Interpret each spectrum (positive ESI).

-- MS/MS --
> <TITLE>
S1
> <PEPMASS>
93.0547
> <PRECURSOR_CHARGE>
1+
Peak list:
(57.0339,100) C3H5O+ loss of 2 H2O
(91.0543,43)
(53.0391,25)
(60.9580,13)
(75.0440,8) C3H7O2+ loss of H2O
-> [M+H]+ of C3H8O3; a weak lead is Glycerol, OCC(O)CO or something close to it. Class: Organooxygen compounds. Estimated probability 0.51. It comes off at 401 s.
Candidates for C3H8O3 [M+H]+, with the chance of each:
  Glycerol, OCC(O)CO (0.49)
  other (0.51)

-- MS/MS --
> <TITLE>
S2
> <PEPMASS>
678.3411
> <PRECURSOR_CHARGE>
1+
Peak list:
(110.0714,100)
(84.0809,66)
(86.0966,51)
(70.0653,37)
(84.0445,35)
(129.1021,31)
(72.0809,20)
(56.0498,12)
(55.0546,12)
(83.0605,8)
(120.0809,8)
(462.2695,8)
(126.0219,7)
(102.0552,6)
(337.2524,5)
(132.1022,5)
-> Small ions: 129.1021 C6H13N2O+, 120.0809 C8H10N+, 110.0714 C5H8N3+, 102.0552 C4H8NO2+, 86.0966 C5H12N+, 84.0809 C5H10N+, 84.0445 C4H6NO+, 83.0605 C4H7N2+, 72.0809 C4H10N+, 70.0653 C4H8N+, 56.0498 C3H6N+, 55.0546 C4H7+. Often a marker: 110.0714 (histidine immonium), 86.0966 (leucine or isoleucine immonium), 84.0809 (lysine or pipecolate immonium); isomers are possible. It comes off at 374 s.

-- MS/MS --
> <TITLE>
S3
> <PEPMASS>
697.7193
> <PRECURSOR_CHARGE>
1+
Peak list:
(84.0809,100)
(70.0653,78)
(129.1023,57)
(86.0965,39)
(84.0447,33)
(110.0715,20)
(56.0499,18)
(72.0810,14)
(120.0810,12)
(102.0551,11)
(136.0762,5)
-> Ranked ion formulas (unconfirmed): C44H93N2O3+, score 0.49. Small ions: 129.1023 C6H13N2O+, 120.0810 C8H10N+, 110.0715 C5H8N3+, 102.0551 C4H8NO2+, 86.0965 C5H12N+, 84.0809 C5H10N+, 84.0447 C4H6NO+, 72.0810 C4H10N+, 70.0653 C4H8N+, 56.0499 C3H6N+. Often a marker: 110.0715 (histidine immonium), 86.0965 (leucine or isoleucine immonium), 84.0809 (lysine or pipecolate immonium); isomers are possible. It comes off at 368 s.

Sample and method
Organism or sample type: Mus musculus
Mass spectrometer: Q Exactive
Preparation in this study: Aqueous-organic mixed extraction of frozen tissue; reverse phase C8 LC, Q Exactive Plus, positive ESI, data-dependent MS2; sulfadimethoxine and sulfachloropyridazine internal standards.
Material: large intestine tissue
Time: 12 days post infection
Method: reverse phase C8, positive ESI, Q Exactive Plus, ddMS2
Setting: 2.5 cm from anus
Treatment: uninfected control
Health: healthy
Dataset: Mice GIMap Large-Intestine Positive
